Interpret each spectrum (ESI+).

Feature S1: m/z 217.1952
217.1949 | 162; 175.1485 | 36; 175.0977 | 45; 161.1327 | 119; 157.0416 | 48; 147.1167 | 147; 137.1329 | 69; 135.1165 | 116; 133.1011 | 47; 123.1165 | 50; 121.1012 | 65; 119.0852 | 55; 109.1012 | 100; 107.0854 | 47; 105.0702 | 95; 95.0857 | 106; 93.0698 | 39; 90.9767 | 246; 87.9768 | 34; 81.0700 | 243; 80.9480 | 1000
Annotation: Neutral losses: C4H8 to 161.1327. Ion formula C16H25+; adduct and structure open. Elutes at 651 s.

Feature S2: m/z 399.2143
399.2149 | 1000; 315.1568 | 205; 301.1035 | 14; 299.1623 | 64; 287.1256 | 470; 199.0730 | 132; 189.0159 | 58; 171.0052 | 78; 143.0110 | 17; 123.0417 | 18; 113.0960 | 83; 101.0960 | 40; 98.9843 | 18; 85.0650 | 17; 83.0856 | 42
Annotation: Ion formula probably C22H32NaO5+. A better scan would help confirm this. Confidence 0.70. Elutes at 653 s.

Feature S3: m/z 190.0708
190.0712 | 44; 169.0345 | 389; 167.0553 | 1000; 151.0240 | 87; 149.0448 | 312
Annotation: Likely siloxane background ion. Confidence 0.95. Elutes at 654 s.

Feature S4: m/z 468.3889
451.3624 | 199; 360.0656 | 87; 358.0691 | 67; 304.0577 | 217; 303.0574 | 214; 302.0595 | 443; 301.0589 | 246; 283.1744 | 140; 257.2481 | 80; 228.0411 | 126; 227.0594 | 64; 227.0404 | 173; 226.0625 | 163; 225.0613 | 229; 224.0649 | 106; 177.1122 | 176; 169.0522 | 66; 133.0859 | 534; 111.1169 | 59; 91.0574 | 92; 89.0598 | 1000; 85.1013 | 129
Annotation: Neutral losses: NH3 to 451.3624. C24H54NO7+; most likely C24H50O7 as [M+NH4]+. No structure assigned. Class: Organooxygen compounds. A better scan would help confirm this. Confidence 0.92. Elutes at 655 s.
Chance of each structure for C24H50O7 [M+NH4]+: CCCCCCCCCCOCC(C)OCC(C)OCCOCCOCCOCCO (in silico) (0.13); none of these (0.87)

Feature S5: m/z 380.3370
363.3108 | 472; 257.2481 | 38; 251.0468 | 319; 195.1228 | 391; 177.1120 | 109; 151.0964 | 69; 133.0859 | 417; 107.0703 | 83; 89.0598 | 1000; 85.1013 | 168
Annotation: Neutral losses: NH3 to 363.3108. Assigned ions: 363.3108 C20H43O5+, 195.1228 C8H19O5+, 151.0964 C6H15O4+, 107.0703 C4H11O3+, 85.1013 C6H13+. [M+NH4]+ of C20H42O5; probably 3,6,9,12-Tetraoxatetracosan-1-ol, CCCCCCCCCCCCOCCOCCOCCOCCO or a near isomer. Class: Organooxygen compounds. Confidence 0.82. Elutes at 657 s.
Chance of each structure for C20H42O5 [M+NH4]+: 3,6,9,12-Tetraoxatetracosan-1-ol, CCCCCCCCCCCCOCCOCCOCCOCCO (0.82); 2-[2-[2-[2-(3-methylundecoxy)ethoxy]ethoxy]ethoxy]ethanol, CCCCCCCCC(C)CCOCCOCCOCCOCCO (0.06); none of these (0.12)

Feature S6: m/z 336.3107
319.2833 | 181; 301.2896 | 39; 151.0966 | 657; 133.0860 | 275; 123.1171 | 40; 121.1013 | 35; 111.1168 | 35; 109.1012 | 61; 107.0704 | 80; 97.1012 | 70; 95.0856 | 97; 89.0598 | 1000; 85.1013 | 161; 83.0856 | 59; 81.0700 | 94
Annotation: Neutral losses: NH3 to 319.2833. [M+NH4]+ of C18H38O4; probably Triethylene Glycol Monododecyl Ether, CCCCCCCCCCCCOCCOCCOCCO or a near isomer. Class: Organooxygen compounds. Confidence 0.70. Elutes at 657 s.
Chance of each structure for C18H38O4 [M+NH4]+: Triethylene Glycol Monododecyl Ether, CCCCCCCCCCCCOCCOCCOCCO (0.70); 2-[2-[2-(10-methylundecoxy)ethoxy]ethoxy]ethanol, CC(C)CCCCCCCCCOCCOCCOCCO (0.06); 2-[2-[2-(3-methylundecoxy)ethoxy]ethoxy]ethanol, CCCCCCCCC(C)CCOCCOCCOCCO (0.05); 2-[2-[2-(9-methylundecoxy)ethoxy]ethoxy]ethanol, CCC(C)CCCCCCCCOCCOCCOCCO (0.04); 2-[2-[2-(5-methylundecoxy)ethoxy]ethoxy]ethanol, CCCCCCC(C)CCCCOCCOCCOCCO (0.03); none of these (0.12)

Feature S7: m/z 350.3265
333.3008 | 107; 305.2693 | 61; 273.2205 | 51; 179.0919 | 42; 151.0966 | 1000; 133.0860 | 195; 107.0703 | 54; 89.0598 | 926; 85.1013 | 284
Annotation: Neutral losses: NH3 to 333.3008. Tentatively 2-[2-(2-tridecoxyethoxy)ethoxy]ethanol, CCCCCCCCCCCCCOCCOCCOCCO or a related isomer (C19H40O4, [M+NH4]+). Class: Organooxygen compounds. Confidence 0.57. Elutes at 661 s.
Chance of each structure for C19H40O4 [M+NH4]+: 2-[2-(2-tridecoxyethoxy)ethoxy]ethanol, CCCCCCCCCCCCCOCCOCCOCCO (0.57); none of these (0.43)

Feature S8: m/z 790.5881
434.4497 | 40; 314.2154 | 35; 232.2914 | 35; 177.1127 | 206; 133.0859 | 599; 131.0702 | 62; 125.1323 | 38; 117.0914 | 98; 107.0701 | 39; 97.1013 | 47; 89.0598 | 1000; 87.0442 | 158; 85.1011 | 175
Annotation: Fragment formulas: 133.0859 C6H13O3+, 89.0598 C4H9O2+. C39H84NO14+; most likely C39H80O14 as [M+NH4]+. No structure assigned. Confidence 0.83. Elutes at 662 s.
Chance of each structure for C39H80O14 [M+NH4]+: CCCCCCCCCCCCCOCCOCCOCCOCCOCCOCCOCCOCCOCCOCCOCCOCCOCCO (0.45); CC(C)CCCCCCCCCCOCCOCCOCCOCCOCCOCCOCCOCCOCCOCCOCCOCCOCCO (0.05); none of these (0.50)

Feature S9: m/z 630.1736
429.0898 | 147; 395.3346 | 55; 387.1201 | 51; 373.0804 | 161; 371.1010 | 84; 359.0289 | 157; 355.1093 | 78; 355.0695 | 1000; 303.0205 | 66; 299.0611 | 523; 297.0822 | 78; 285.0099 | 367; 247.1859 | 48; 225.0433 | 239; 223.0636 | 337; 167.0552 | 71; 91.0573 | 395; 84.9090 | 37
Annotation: Likely siloxane background ion. Confidence 0.95. Elutes at 663 s.

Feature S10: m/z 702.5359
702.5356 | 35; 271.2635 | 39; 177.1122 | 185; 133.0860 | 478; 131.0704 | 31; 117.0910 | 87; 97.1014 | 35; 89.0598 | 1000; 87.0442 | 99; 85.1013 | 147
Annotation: Fragments: 177.1122 C8H17O4+, 133.0860 C6H13O3+, 89.0598 C4H9O2+. C35H76NO12+; most likely C35H72O12 as [M+NH4]+. No structure assigned. Class: Organooxygen compounds. Confidence 0.80. Elutes at 663 s.
Chance of each structure for C35H72O12 [M+NH4]+: CCCCCCCCCCCCCOCCOCCOCCOCCOCCOCCOCCOCCOCCOCCOCCO (0.47); CC(C)CCCCCCCCCCOCCOCCOCCOCCOCCOCCOCCOCCOCCOCCOCCO (0.04); none of these (0.49)

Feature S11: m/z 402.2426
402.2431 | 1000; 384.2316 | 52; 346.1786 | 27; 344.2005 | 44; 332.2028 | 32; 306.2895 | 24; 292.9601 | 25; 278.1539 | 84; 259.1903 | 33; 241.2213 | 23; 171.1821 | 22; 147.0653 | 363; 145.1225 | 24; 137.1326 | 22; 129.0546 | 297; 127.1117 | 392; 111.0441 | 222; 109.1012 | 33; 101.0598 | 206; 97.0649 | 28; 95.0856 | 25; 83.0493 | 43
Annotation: Neutral losses: H2O to 384.2316. Fragments with one fitting formula: 147.0653 C6H11O4+, 129.0546 C6H9O3+, 127.1117 C8H15O+, 111.0441 C6H7O2+, 109.1012 C8H13+, 101.0598 C5H9O2+, 97.0649 C6H9O+, 83.0493 C5H7O+. Candidate ion formulas, none certain: C19H36N3O4S+, score 0.75. Top candidate: [M+H]+ of C19H35N3O4S. Elutes at 668 s.

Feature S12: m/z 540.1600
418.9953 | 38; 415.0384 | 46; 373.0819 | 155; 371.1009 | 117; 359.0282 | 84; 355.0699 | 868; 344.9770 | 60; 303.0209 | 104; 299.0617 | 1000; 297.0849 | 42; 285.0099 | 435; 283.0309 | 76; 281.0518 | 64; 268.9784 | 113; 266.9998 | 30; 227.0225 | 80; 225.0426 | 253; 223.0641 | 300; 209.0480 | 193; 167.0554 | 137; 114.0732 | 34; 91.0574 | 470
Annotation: Likely siloxane background ion. Confidence 0.95. Elutes at 669 s.

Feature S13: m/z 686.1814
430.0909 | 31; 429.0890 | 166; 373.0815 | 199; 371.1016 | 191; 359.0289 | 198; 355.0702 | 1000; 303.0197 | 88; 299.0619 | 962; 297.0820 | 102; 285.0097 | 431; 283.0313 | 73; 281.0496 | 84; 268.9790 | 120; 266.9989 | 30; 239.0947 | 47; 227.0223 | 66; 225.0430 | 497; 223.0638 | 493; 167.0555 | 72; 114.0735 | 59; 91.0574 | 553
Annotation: Likely siloxane background ion. Confidence 0.95. Elutes at 669 s.

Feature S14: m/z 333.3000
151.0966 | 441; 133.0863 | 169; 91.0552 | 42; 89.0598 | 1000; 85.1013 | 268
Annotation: Tentatively 2-[2-(2-tridecoxyethoxy)ethoxy]ethanol, CCCCCCCCCCCCCOCCOCCOCCO or a related isomer (C19H40O4, [M+H]+). Class: Organooxygen compounds. Confidence 0.62. Elutes at 671 s.
Chance of each structure for C19H40O4 [M+H]+: 2-[2-(2-tridecoxyethoxy)ethoxy]ethanol, CCCCCCCCCCCCCOCCOCCOCCO (0.62); 2-[2-[2-(11-methyldodecoxy)ethoxy]ethoxy]ethanol, CC(C)CCCCCCCCCCOCCOCCOCCO (0.04); none of these (0.34)

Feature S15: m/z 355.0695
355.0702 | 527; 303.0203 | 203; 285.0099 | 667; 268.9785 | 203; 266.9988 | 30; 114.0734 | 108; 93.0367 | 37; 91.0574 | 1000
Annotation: Likely siloxane background ion. Confidence 0.95. Elutes at 672 s.

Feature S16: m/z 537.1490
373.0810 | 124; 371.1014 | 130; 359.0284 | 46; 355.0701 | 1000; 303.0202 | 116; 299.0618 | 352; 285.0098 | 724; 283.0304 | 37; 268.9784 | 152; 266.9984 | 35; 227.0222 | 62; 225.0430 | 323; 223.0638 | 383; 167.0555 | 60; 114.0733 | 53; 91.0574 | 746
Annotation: Likely siloxane background ion. Confidence 0.95. Elutes at 672 s.

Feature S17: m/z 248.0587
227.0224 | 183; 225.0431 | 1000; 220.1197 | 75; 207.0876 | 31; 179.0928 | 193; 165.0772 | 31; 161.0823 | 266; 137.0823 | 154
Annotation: Fragments with one fitting formula: 161.0823 C8H9N4+. Elutes at 673 s.

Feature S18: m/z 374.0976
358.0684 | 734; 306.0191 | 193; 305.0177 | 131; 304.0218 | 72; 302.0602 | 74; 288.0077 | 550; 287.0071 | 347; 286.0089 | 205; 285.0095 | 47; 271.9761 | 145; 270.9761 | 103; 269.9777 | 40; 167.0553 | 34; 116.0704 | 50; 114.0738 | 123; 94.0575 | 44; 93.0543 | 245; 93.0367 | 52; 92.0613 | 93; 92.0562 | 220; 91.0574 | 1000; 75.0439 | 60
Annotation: Fragments with one fitting formula: 116.0704 C5H10NO2+, 93.0543 C3H9O3+, 75.0439 C3H7O2+. Elutes at 673 s.

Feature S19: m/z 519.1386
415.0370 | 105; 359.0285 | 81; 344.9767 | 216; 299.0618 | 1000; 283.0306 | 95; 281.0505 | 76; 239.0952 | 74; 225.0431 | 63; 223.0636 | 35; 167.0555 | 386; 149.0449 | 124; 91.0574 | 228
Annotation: Likely siloxane background ion. Confidence 0.95. Elutes at 673 s.

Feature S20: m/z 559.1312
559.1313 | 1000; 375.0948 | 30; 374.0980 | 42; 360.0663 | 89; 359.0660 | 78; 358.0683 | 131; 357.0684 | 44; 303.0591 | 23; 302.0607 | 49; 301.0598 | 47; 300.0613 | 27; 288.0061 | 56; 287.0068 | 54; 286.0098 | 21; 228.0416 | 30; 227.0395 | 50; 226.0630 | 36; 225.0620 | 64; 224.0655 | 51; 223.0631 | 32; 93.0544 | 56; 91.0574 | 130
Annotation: Fragments with one fitting formula: 93.0544 C3H9O3+. Candidate ion formulas, none certain: C25H27N4O7S2+, score 0.09. Elutes at 673 s.

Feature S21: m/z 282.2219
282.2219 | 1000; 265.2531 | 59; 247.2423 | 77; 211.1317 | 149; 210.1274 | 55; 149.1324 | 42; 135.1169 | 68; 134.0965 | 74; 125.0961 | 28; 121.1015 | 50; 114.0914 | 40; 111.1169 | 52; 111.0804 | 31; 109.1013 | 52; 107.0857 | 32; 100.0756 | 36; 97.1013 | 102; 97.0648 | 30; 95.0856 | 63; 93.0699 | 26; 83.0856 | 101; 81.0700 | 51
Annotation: Ion formula probably C20H28N+. The call may need more than this one scan. Confidence 0.59. Elutes at 675 s.
Chance of each structure for C20H27N [M+H]+: N-phenyl-4-(2,4,4-trimethylpentan-2-yl)aniline, CC(C)(C)CC(C)(C)c1ccc(Nc2ccccc2)cc1 (0.08); 4-(2-methylheptan-2-yl)-N-phenylaniline, CCCCCC(C)(C)c1ccc(Nc2ccccc2)cc1 (0.03); none of these (0.89)

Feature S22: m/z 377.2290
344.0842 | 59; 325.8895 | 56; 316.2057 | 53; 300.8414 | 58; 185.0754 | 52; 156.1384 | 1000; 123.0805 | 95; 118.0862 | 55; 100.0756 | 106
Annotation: Fragments with one fitting formula: 156.1384 C9H18NO+, 123.0805 C8H11O+, 118.0862 C5H12NO2+, 100.0756 C5H10NO+. Candidate ion formulas, none certain: C17H33N2O7+, score 0.11. Elutes at 675 s.

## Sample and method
Source given for the study: environmental samples
Mass spectrometer: Q Exactive
Study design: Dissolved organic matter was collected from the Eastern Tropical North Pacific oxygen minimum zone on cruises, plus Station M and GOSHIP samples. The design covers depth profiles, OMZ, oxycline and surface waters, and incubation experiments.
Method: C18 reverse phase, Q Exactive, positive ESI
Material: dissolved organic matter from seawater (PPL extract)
Extract: solid phase extraction (PPL), methanol
Title: Lab ETNP 2017 and 2018
